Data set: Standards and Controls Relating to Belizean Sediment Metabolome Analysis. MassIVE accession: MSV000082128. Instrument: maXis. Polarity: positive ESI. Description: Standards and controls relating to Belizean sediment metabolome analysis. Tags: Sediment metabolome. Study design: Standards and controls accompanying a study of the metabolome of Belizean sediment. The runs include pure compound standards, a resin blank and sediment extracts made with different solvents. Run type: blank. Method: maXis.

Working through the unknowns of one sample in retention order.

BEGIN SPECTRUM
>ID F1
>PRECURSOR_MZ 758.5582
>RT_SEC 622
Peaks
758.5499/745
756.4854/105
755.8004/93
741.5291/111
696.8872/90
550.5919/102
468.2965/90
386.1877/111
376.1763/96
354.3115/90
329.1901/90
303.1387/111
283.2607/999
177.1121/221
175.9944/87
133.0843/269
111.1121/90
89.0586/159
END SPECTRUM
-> Neutral losses: NH3 to 741.5291. Small ions: 89.0586 C4H9O2+.

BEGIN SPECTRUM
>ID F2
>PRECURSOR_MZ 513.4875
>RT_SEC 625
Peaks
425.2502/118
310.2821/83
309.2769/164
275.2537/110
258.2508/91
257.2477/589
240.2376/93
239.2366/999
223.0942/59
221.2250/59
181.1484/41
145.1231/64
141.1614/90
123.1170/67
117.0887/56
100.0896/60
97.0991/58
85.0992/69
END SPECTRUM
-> The ion is C32H65O4+. A better scan would help confirm this.

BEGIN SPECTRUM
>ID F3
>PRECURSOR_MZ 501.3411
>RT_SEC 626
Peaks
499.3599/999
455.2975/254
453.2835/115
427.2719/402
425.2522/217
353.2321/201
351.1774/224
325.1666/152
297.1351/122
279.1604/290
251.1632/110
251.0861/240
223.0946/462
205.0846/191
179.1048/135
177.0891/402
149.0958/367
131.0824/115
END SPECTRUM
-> Neutral losses: C2H6O to 455.2975.

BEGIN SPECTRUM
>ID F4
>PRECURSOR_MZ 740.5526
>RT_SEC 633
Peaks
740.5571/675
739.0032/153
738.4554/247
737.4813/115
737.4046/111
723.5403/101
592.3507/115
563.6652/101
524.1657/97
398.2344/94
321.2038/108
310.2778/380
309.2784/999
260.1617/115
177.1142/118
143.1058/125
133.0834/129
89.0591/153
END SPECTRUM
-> Small ions: 143.1058 C8H15O2+, 89.0591 C4H9O2+.

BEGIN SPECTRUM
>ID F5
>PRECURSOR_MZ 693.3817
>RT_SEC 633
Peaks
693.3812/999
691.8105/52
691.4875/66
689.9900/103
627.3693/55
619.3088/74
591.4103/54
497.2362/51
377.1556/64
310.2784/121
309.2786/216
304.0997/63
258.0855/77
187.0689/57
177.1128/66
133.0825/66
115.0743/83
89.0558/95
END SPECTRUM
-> Small ions: 115.0743 C6H11O2+.

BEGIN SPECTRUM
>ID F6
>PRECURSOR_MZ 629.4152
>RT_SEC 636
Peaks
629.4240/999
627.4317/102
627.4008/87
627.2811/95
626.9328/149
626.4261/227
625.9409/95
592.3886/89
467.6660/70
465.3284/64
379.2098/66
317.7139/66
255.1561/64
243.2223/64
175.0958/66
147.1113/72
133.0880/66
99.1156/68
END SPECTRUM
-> Small ions: 147.1113 C6H15N2O2+, 99.1156 C7H15+.

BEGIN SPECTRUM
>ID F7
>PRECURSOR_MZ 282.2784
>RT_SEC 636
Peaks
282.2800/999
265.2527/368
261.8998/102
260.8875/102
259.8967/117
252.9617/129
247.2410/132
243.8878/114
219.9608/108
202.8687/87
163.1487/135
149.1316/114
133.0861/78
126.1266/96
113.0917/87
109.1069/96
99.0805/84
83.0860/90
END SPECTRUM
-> Neutral losses: H2O + NH3 to 247.2410. Small ions: 126.1266 C8H16N+.

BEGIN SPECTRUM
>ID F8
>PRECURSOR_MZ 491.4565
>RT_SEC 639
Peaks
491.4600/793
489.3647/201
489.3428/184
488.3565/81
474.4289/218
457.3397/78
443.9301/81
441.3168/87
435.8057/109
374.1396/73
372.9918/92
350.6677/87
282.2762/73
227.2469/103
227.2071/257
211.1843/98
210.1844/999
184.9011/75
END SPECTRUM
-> Neutral losses: NH3 to 474.4289. Ranked ion formulas (unconfirmed): C31H59N2O2+ (29% of fragment height). The first would be C31H58N2O2 as [M+H]+. Assuming C31H59N2O2+: fragments: 474.4289 C31H56NO2+, 282.2762 C18H36NO+, 227.2469 C14H31N2+, 210.1844 C13H24NO+.
